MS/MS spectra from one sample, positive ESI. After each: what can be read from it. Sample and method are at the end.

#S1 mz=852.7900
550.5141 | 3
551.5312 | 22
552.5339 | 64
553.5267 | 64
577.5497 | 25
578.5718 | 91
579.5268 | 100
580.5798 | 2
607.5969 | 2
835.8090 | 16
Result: Tentative composition C53H104NO6+. What was isolated is the M+2 isotope of that ion. tR 28.2 min.

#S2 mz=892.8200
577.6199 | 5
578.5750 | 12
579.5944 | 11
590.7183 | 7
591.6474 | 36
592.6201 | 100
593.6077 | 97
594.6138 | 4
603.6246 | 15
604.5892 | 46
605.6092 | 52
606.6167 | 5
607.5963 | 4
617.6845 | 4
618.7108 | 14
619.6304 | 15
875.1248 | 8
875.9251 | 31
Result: Tentative composition C56H108NO6+. What was isolated is the M+2 isotope of that ion. tR 28.5 min.

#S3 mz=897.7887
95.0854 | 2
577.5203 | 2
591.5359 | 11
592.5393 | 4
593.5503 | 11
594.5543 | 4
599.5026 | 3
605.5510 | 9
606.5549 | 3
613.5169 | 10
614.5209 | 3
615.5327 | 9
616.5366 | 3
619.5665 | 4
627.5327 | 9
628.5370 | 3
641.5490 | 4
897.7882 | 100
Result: Likely formula C56H106O6 ([M+Na]+, ion C56H106NaO6+). Likely class: Glycerolipids. (p = 0.82). tR 29.3 min.
Peak formulas, by exact mass: 95.0854 C7H11+; 577.5203 C37H69O4+; 591.5359 C38H71O4+; 599.5026 C37H68NaO4+; 605.5510 C39H73O4+; 613.5169 C38H70NaO4+; 619.5665 C40H75O4+; 627.5327 C39H72NaO4+; 641.5490 C40H74NaO4+; 897.7882 precursor

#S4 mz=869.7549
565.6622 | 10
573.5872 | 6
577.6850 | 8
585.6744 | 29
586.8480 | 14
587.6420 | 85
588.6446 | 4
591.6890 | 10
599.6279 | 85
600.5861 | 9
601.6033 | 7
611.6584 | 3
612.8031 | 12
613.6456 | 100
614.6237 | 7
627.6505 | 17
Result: Composition C54H102NaO6+; not identified further. A better scan would help confirm this. tR 28.5 min.

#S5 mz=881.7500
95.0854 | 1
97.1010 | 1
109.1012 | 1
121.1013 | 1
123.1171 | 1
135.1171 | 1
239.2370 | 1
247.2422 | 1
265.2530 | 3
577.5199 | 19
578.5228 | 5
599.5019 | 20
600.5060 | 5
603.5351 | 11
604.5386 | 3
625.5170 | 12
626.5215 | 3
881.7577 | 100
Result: Small ions: 109.1012 C8H13+, 95.0854 C7H11+. No confident formula. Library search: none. tR 28.2 min.

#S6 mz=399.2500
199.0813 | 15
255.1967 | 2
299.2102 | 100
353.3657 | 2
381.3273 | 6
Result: Composition C18H40O7P+; not identified further. A better scan would help confirm this. Much of the strong signal is not assigned to this ion. tR 32.6 min.

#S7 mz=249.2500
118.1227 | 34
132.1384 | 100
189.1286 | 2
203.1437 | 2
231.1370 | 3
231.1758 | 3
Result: No confident formula. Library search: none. tR 30.2 min.

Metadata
MS platform: LTQ Velos ETD
Method: LC-MS/MS lipidomics, positive mode
Run type: pooled QC
Project: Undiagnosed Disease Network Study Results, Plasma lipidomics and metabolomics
